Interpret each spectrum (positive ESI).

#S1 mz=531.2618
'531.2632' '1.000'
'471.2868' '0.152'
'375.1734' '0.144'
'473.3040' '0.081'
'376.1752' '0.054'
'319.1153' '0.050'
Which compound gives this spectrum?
Tentative composition C31H41NaO4P+. This ion alone may not settle the call. Retention 8.0 min.

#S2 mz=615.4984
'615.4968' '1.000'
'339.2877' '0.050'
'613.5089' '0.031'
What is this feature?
Tentative composition C37H68NaO5+. Retention 12.0 min.
Assigned peaks: m/z 615.4968 C37H68NaO5+ precursor; m/z 339.2877 C19H40NaO3+

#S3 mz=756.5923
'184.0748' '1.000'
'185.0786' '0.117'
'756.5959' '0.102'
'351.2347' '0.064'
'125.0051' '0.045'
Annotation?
The ion is C43H83NO7P+. A better scan would help confirm this. Retention 8.8 min.

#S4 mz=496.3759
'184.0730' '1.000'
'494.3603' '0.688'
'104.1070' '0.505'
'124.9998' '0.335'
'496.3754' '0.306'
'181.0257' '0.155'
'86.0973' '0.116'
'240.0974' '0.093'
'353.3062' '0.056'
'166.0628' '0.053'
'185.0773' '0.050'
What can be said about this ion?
Likely the lipid LPC O-17:0 (C25H54NO6P, [M+H]+). Confidence 0.76. Retention 7.4 min.
Assigned peaks: m/z 496.3754 C25H55NO6P+ precursor; m/z 353.3062 C22H41O3+; m/z 184.0730 C5H15NO4P+; m/z 181.0257 C5H10O5P+; m/z 166.0628 C5H13NO3P+; m/z 124.9998 C2H6O4P+; m/z 104.1070 C5H14NO+; m/z 86.0973 C5H12N+

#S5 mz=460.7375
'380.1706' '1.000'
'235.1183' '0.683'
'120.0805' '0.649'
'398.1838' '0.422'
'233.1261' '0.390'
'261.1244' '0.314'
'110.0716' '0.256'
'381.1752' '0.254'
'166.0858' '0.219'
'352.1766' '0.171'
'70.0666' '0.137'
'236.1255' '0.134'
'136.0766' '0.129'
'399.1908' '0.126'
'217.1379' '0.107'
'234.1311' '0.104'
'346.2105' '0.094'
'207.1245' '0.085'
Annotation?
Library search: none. No confident formula. Fragments with one fitting formula: 136.0766 C8H10NO+, 120.0805 C8H10N+. Retention 4.6 min.

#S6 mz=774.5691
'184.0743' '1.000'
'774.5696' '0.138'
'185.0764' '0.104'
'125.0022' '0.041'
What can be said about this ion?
Likely formula C42H80NO9P ([M+H]+, ion C42H81NO9P+). Class: Glycerophospholipids. Confidence 0.95. Retention 9.4 min.
Assigned peaks: m/z 774.5696 C42H81NO9P+ precursor; m/z 184.0743 C5H15NO4P+

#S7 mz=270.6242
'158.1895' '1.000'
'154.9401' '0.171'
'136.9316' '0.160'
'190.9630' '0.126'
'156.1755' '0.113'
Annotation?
Likely inorganic or metal-containing ion. Confidence 0.80. Retention 6.7 min.

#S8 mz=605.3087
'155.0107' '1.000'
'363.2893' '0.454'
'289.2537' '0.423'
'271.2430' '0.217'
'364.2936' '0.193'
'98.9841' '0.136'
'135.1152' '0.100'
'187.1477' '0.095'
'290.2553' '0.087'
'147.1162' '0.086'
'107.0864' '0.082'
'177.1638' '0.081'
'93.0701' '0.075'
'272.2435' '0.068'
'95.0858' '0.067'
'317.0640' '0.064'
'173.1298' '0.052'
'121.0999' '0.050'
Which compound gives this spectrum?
A weak lead: LPI 20:3, C29H51O12P, [M+H-H2O]+. Confidence 0.65. Retention 6.8 min.
Assigned peaks: m/z 363.2893 C23H39O3+; m/z 317.0640 C9H18O10P+; m/z 289.2537 C20H33O+; m/z 271.2430 C20H31+; m/z 187.1477 C14H19+; m/z 177.1638 C13H21+; m/z 155.0107 C3H8O5P+; m/z 147.1162 C11H15+; m/z 107.0864 C8H11+; m/z 98.9841 H4O4P+; m/z 95.0858 C7H11+; m/z 93.0701 C7H9+

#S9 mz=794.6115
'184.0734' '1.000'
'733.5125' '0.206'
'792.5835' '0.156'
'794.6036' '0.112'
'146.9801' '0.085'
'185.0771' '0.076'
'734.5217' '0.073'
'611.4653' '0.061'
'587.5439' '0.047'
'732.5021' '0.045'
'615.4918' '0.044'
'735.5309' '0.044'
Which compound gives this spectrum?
Tentative composition C46H85NO7P+. Class: Glycerophospholipids. Confidence 0.63. Retention 9.0 min.
Assigned peaks: m/z 794.6036 C46H85NO7P+ precursor; m/z 735.5309 C43H76O7P+ (loss of C3H9N); m/z 615.4918 C39H68O3P+; m/z 184.0734 C5H15NO4P+

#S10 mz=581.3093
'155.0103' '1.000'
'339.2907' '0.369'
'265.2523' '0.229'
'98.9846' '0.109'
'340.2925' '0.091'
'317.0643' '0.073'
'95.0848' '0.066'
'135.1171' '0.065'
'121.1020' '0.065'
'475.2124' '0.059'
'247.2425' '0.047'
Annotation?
A weak lead: LPI 18:1, C27H51O12P, [M+H-H2O]+. Confidence 0.54. Retention 6.9 min.
Assigned peaks: m/z 339.2907 C21H39O3+; m/z 317.0643 C9H18O10P+; m/z 265.2523 C18H33O+; m/z 247.2425 C18H31+; m/z 155.0103 C3H8O5P+; m/z 135.1171 C10H15+; m/z 121.1020 C9H13+; m/z 98.9846 H4O4P+; m/z 95.0848 C7H11+

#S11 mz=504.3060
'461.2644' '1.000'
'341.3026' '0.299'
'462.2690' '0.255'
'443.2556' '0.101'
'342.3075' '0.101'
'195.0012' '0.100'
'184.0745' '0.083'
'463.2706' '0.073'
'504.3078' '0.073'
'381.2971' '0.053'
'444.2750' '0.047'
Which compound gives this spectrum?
Likely the lipid LPE 18:0 (C23H48NO7P, [M+Na]+). A better scan would help confirm this. Confidence 0.89. Retention 7.6 min.
Assigned peaks: m/z 504.3078 C23H48NNaO7P+ precursor; m/z 461.2644 C21H43NaO7P+ (loss of C2H5N); m/z 443.2556 C21H41NaO6P+ (loss of C2H7NO); m/z 381.2971 C21H42NaO4+; m/z 184.0745 C5H15NO4P+

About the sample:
Source given for the study: food metagenome
Instrument: maXis
Sample: strain: conventional ground beef; extract: ethanol-water (19:1); method: C18 RP-UHPLC, positive ESI, maXis Impact; material: ground meat
Project: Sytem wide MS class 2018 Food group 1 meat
